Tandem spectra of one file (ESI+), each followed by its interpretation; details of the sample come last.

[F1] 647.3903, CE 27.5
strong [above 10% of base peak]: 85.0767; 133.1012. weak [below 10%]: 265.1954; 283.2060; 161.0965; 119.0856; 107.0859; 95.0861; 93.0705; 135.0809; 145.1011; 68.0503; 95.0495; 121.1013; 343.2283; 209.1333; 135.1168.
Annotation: By mass alone: 133.1012 C10H13+, 119.0856 C9H11+.

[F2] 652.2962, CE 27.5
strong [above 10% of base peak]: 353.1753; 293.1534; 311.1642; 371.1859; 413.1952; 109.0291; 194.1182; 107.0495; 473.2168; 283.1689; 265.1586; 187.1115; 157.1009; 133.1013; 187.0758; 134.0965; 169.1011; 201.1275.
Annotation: Tentative composition C32H46NO13+.
Peak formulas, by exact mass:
  473.2168: C26H33O8+
  413.1952: C24H29O6+
  371.1859: C22H27O5+
  353.1753: C22H25O4+
  311.1642: C20H23O3+
  293.1534: C20H21O2+
  283.1689: C19H23O2+
  265.1586: C19H21O+
  201.1275: C14H17O+
  194.1182: C11H16NO2+
  187.1115: C13H15O+
  187.0758: C12H11O2+
  169.1011: C13H13+
  157.1009: C12H13+
  134.0965: C9H12N+
  133.1013: C10H13+
  109.0291: C6H5O2+
  107.0495: C7H7O+

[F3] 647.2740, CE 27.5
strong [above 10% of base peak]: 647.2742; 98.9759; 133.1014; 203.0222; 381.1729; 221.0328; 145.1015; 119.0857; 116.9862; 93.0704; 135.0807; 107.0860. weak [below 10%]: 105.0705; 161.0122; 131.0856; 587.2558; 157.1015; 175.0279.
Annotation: By mass alone: 157.1015 C12H13+, 145.1015 C11H13+, 135.0807 C9H11O+, 133.1014 C10H13+, 131.0856 C10H11+, 119.0857 C9H11+, 107.0860 C8H11+, 93.0704 C7H9+.

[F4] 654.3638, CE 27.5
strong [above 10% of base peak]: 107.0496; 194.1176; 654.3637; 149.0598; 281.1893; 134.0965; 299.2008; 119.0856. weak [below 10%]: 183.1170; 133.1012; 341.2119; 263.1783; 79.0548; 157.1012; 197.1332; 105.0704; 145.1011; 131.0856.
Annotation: [M+H]+ of C37H51NO9; a weak lead is C=C1C(OC(=O)CC(c2ccccc2)N(C)C)CCC2(C)C(OC(C)=O)C(O)C3=C(C)C(OC(C)=O)CC(C(OC(C)=O)C12)C3(C)C or something close to it. Class: Prenol lipids.
Peak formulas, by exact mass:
  654.3637: C37H52NO9+ precursor
  341.2119: C22H29O3+
  299.2008: C20H27O2+
  281.1893: C20H25O+
  197.1332: C15H17+
  194.1176: C11H16NO2+
  183.1170: C14H15+
  157.1012: C12H13+
  149.0598: C9H9O2+
  145.1011: C11H13+
  134.0965: C9H12N+
  133.1012: C10H13+
  131.0856: C10H11+
  119.0856: C9H11+
  107.0496: C7H7O+
  105.0704: C8H9+
  79.0548: C6H7+
Chance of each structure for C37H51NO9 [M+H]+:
  C=C1C(OC(=O)CC(c2ccccc2)N(C)C)CCC2(C)C(OC(C)=O)C(O)C3=C(C)C(OC(C)=O)CC(C(OC(C)=O)C12)C3(C)C, p=0.06
  C=C1C(OC(=O)CC(c2ccccc2)N(C)C)CCC2(C)C(O)C(OC(C)=O)C3=C(C)C(OC(C)=O)CC(C(OC(C)=O)C12)C3(C)C, p=0.06
  Taxuspine Z, C=C1C(OC(=O)CC(c2ccccc2)N(C)C)CCC2(C)C(OC(C)=O)C(OC(C)=O)C3=C(C)C(OC(C)=O)CC(C(O)C12)C3(C)C, p=0.05
  other, p=0.83

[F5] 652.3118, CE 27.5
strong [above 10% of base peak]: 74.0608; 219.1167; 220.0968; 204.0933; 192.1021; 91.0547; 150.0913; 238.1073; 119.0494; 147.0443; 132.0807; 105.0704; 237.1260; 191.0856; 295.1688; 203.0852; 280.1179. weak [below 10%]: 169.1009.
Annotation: By mass alone: 169.1009 C13H13+, 150.0913 C9H12NO+, 132.0807 C9H10N+, 105.0704 C8H9+, 91.0547 C7H7+. Often a marker: 91.0547 (benzyl or tropylium); isomers are possible.

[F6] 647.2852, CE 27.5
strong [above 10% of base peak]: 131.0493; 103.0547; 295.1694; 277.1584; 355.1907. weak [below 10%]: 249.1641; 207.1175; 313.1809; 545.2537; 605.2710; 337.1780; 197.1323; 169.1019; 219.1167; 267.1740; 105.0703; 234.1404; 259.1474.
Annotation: Tentative composition C37H43O10+. Class: Prenol lipids.
Peak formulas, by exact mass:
  545.2537: C33H37O7+
  355.1907: C22H27O4+
  313.1809: C20H25O3+
  295.1694: C20H23O2+
  277.1584: C20H21O+
  249.1641: C19H21+
  207.1175: C16H15+
  197.1323: C15H17+
  131.0493: C9H7O+
  103.0547: C8H7+

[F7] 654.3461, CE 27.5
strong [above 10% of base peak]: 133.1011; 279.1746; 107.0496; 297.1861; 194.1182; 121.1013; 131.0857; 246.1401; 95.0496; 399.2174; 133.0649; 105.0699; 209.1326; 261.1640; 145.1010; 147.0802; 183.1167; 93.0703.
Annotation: Ranked ion formulas (unconfirmed): C37H52NO7S+ (score 0.22, explains 95%). By mass alone: 147.0802 C10H11O+, 145.1010 C11H13+, 133.1011 C10H13+, 131.0857 C10H11+, 121.1013 C9H13+, 107.0496 C7H7O+, 105.0699 C8H9+, 95.0496 C6H7O+, 93.0703 C7H9+.

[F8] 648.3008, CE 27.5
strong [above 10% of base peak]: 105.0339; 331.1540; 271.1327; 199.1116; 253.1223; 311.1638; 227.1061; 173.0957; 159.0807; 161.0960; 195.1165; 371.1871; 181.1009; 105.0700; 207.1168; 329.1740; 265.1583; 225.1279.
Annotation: [M+NH4]+ of C33H42O12; a weak lead is CC(=O)OC1CC2OCC2(OC(C)=O)C2C(OC(=O)c3ccccc3)C3(C(C)(C)O)CC(O)C(C)=C3C(O)C(OC(C)=O)C12C or something close to it. Class: Prenol lipids.
Peak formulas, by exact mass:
  331.1540: C19H23O5+
  311.1638: C20H23O3+
  271.1327: C17H19O3+
  265.1583: C19H21O+
  253.1223: C17H17O2+
  227.1061: C15H15O2+
  225.1279: C16H17O+
  207.1168: C16H15+
  199.1116: C14H15O+
  195.1165: C15H15+
  181.1009: C14H13+
  173.0957: C12H13O+
  161.0960: C11H13O+
  159.0807: C11H11O+
  105.0700: C8H9+
  105.0339: C7H5O+

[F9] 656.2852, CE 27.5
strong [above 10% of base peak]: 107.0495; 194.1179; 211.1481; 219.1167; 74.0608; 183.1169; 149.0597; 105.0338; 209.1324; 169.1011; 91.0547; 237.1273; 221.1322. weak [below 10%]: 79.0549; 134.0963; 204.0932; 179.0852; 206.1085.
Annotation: Ranked ion formulas (unconfirmed): C38H42NO9+ (score 0.53, explains 87%). The first would be C38H41NO9 as [M+H]+. Under C38H42NO9+: fragments: 237.1273 C17H17O+, 221.1322 C17H17+, 219.1167 C17H15+, 211.1481 C16H19+, 209.1324 C16H17+, 194.1179 C11H16NO2+, 183.1169 C14H15+, 179.0852 C14H11+, 169.1011 C13H13+, 149.0597 C9H9O2+, 134.0963 C9H12N+, 107.0495 C7H7O+, 105.0338 C7H5O+, 91.0547 C7H7+, 79.0549 C6H7+, 74.0608 C3H8NO+.

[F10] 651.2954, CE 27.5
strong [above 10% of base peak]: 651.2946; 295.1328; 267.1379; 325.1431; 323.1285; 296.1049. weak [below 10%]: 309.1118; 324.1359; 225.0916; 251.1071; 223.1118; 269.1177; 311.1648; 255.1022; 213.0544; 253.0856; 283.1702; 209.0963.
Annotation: Ranked ion formulas (unconfirmed): C40H43O8+ (score 0.70, explains 97%). The first would be C40H42O8 as [M+H]+. Under C40H43O8+: fragments: 325.1431 C20H21O4+, 323.1285 C20H19O4+, 311.1648 C20H23O3+, 309.1118 C19H17O4+, 295.1328 C19H19O3+, 283.1702 C19H23O2+, 269.1177 C17H17O3+, 267.1379 C18H19O2+, 255.1022 C16H15O3+, 253.0856 C16H13O3+, 251.1071 C17H15O2+, 225.0916 C15H13O2+, 223.1118 C16H15O+, 213.0544 C13H9O3+.

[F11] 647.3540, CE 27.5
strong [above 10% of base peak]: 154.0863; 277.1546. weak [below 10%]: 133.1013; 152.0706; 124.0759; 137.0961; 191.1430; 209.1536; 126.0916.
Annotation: Ranked ion formulas (unconfirmed): C34H51N2O10+ (score 0.43, explains 100%). By mass alone: 154.0863 C8H12NO2+, 152.0706 C8H10NO2+, 137.0961 C9H13O+, 133.1013 C10H13+, 124.0759 C7H10NO+.

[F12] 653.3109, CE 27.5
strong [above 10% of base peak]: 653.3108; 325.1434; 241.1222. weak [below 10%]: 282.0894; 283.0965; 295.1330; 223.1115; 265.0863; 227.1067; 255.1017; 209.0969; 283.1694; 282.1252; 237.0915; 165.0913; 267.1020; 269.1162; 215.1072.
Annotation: Tentative composition C40H45O8+.
Peak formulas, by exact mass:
  653.3108: C40H45O8+ precursor
  325.1434: C20H21O4+
  295.1330: C19H19O3+
  283.1694: C19H23O2+
  283.0965: C17H15O4+
  282.0894: C17H14O4+•
  267.1020: C17H15O3+
  265.0863: C17H13O3+
  255.1017: C16H15O3+
  241.1222: C16H17O2+
  237.0915: C16H13O2+
  227.1067: C15H15O2+
  223.1115: C16H15O+
  215.1072: C14H15O2+
  209.0969: C15H13O+
  165.0913: C10H13O2+

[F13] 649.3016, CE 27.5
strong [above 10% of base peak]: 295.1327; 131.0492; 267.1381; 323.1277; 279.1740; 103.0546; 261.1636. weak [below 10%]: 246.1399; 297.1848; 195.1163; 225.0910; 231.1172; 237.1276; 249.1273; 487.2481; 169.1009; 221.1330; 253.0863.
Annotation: Ranked ion formulas (unconfirmed): C37H45O10+ (score 0.52, explains 96%). The first would be C37H44O10 as [M+H]+. Under C37H45O10+: fragment formulas: 487.2481 C31H35O5+, 323.1277 C20H19O4+, 297.1848 C20H25O2+, 295.1327 C19H19O3+, 279.1740 C20H23O+, 267.1381 C18H19O2+, 261.1636 C20H21+, 253.0863 C16H13O3+, 249.1273 C18H17O+, 237.1276 C17H17O+, 231.1172 C18H15+, 225.0910 C15H13O2+, 221.1330 C17H17+, 195.1163 C15H15+, 169.1009 C13H13+, 131.0492 C9H7O+, 103.0546 C8H7+.

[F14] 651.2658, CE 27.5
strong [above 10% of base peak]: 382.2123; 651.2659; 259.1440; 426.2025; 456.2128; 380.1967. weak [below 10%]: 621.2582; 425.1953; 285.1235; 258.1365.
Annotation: Ranked ion formulas (unconfirmed): C33H39N4O10+ (score 0.11, explains 92%).

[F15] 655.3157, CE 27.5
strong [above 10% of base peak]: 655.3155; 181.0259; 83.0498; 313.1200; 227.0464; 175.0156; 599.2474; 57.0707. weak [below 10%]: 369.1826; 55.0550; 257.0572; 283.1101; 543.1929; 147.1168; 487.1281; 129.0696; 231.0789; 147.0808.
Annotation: Tentative composition C33H53O9P2+.
Peak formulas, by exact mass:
  655.3155: C33H53O9P2+ precursor
  487.1281: C21H29O9P2+
  369.1826: C19H30O5P+
  313.1200: C15H22O5P+
  283.1101: C14H20O4P+
  257.0572: C11H14O5P+
  231.0789: C10H16O4P+
  227.0464: C10H12O4P+
  181.0259: C5H10O5P+
  175.0156: C6H8O4P+
  147.1168: C11H15+
  129.0696: C10H9+
  83.0498: C5H7O+
  57.0707: C4H9+
  55.0550: C4H7+
Chance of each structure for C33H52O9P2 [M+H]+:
  CC(C)(C)c1ccc(OP(=O)(O)OCC2(CO)COP(=O)(Oc3ccc(C(C)(C)C)cc3C(C)(C)C)OC2)c(C(C)(C)C)c1 (in silico), p=0.13
  other, p=0.87

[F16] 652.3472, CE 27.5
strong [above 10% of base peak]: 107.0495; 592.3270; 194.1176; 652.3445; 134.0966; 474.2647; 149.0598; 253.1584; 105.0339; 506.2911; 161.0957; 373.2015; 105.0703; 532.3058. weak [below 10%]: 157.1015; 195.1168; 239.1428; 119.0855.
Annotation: Ranked ion formulas (unconfirmed): C37H50NO9+ (score 0.15, explains 97%). Mass differences fit C2H4O2 to 592.3270. By mass alone: 161.0957 C11H13O+, 157.1015 C12H13+, 134.0966 C9H12N+, 119.0855 C9H11+, 107.0495 C7H7O+, 105.0703 C8H9+.

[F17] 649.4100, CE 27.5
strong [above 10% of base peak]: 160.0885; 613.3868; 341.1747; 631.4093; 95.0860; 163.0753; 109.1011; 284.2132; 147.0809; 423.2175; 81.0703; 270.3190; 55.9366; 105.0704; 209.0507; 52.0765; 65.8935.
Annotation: Tentative composition C40H57O7+.
Peak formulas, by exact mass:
  423.2175: C26H31O5+
  341.1747: C21H25O4+
  284.2132: C20H28O+•
  163.0753: C10H11O2+
  160.0885: C11H12O+•
  147.0809: C10H11O+
  109.1011: C8H13+
  105.0704: C8H9+
  95.0860: C7H11+
  81.0703: C6H9+
Chance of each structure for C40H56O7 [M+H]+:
  CC1=CC2=C(CCC3=CCCC(C)(OC3=O)C(O)CC1)C(C)=CC1CCC3(C)OC(=O)C21CCC(C(C)C)=CC1C(C)(O)CCC13O, p=0.12
  other, p=0.88

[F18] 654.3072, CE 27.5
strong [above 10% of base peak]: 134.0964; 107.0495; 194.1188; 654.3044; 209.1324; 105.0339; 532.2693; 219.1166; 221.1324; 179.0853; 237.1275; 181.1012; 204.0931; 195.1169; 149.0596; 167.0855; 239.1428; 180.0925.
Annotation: By mass alone: 134.0964 C9H12N+, 107.0495 C7H7O+.

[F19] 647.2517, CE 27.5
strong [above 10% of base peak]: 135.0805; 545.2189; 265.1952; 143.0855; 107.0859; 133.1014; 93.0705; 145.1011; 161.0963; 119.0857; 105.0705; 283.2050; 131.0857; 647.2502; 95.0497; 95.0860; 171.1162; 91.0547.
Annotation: By mass alone: 145.1011 C11H13+, 143.0855 C11H11+, 135.0805 C9H11O+, 133.1014 C10H13+, 131.0857 C10H11+, 119.0857 C9H11+, 107.0859 C8H11+, 95.0860 C7H11+, 91.0547 C7H7+. Often a marker: 91.0547 (benzyl or tropylium); isomers are possible.

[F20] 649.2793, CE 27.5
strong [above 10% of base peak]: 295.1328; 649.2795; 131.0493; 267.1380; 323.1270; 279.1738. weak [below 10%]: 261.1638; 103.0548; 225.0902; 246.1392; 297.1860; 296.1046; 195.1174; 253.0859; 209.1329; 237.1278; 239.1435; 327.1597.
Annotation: Tentative composition C40H41O8+.
Peak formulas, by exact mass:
  649.2795: C40H41O8+ precursor
  297.1860: C20H25O2+
  295.1328: C19H19O3+
  279.1738: C20H23O+
  267.1380: C18H19O2+
  261.1638: C20H21+
  253.0859: C16H13O3+
  209.1329: C16H17+
  195.1174: C15H15+
  131.0493: C9H7O+
  103.0548: C8H7+

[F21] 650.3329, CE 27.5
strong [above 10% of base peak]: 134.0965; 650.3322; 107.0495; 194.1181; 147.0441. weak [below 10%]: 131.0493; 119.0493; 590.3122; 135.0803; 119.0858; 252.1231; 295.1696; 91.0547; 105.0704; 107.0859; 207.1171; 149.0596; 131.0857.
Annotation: Ranked ion formulas (unconfirmed): C37H48NO9+ (score 0.58, explains 100%). Under C37H48NO9+: main product ions: 590.3122 C35H44NO7+, 295.1696 C20H23O2+, 252.1231 C13H18NO4+, 207.1171 C16H15+, 194.1181 C11H16NO2+, 149.0596 C9H9O2+, 147.0441 C9H7O2+, 135.0803 C9H11O+, 134.0965 C9H12N+, 131.0493 C9H7O+, 119.0858 C9H11+, 119.0493 C8H7O+, 107.0859 C8H11+, 107.0495 C7H7O+, 105.0704 C8H9+, 91.0547 C7H7+.

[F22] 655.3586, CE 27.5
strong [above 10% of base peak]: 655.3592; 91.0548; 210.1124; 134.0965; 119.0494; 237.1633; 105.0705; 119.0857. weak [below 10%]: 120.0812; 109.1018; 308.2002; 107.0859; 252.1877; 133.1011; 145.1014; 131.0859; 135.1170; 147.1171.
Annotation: Ion C36H51N2O9+, likely [M+H]+ of C36H50N2O9; structure open.
Peak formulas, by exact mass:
  655.3592: C36H51N2O9+ precursor
  308.2002: C21H26NO+
  237.1633: C18H21+
  210.1124: C11H16NO3+
  147.1171: C11H15+
  145.1014: C11H13+
  135.1170: C10H15+
  134.0965: C9H12N+
  133.1011: C10H13+
  131.0859: C10H11+
  120.0812: C8H10N+
  119.0857: C9H11+
  119.0494: C8H7O+
  109.1018: C8H13+
  107.0859: C8H11+
  105.0705: C8H9+
  91.0548: C7H7+

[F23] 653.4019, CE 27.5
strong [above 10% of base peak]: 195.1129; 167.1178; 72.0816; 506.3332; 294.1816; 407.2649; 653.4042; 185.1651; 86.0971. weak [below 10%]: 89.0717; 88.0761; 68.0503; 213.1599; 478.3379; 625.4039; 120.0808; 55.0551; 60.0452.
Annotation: By mass alone: 167.1178 C9H15N2O+, 88.0761 C4H10NO+.

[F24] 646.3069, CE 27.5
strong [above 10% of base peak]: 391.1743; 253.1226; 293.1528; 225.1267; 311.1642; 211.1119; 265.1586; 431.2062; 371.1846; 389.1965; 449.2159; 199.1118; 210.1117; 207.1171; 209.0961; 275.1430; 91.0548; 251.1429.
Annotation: Tentative composition C30H48NO14+.
Peak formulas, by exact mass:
  391.1743: C21H27O7+
  389.1965: C22H29O6+
  311.1642: C20H23O3+
  275.1430: C20H19O+
  265.1586: C19H21O+
  253.1226: C17H17O2+
  251.1429: C18H19O+
  225.1267: C16H17O+
  211.1119: C15H15O+
  210.1117: C11H16NO3+
  209.0961: C15H13O+
  207.1171: C16H15+
  199.1118: C14H15O+
  91.0548: C7H7+

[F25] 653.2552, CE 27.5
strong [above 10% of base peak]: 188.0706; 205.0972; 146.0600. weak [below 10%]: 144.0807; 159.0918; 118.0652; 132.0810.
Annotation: Ranked ion formulas (unconfirmed): C30H41N2O14+ (score 0.61, explains 96%). Under C30H41N2O14+: fragment formulas: 205.0972 C11H13N2O2+, 188.0706 C11H10NO2+, 159.0918 C10H11N2+, 146.0600 C9H8NO+, 144.0807 C10H10N+.

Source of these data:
Organism listed for the study: Taxus wallichiana var. chinensis
MS platform: Q Exactive
Dataset: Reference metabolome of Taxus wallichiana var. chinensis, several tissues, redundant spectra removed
